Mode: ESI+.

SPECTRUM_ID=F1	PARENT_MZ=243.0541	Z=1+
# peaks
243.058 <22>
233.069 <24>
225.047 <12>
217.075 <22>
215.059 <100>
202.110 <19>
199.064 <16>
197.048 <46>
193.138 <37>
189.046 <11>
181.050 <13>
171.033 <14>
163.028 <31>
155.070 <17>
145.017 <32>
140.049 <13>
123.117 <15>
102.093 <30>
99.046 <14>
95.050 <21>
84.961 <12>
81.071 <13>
Likely metal adduct ion. Confidence 0.60. Retention 1.3 min.

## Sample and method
Listed for the study as a whole: Homo sapiens, environmental samples
Mass spectrometer: Orbitrap (Q-Exactive)
Preparation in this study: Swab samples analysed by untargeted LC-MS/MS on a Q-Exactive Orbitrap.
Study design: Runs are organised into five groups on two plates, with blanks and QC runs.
Sample: material: swab
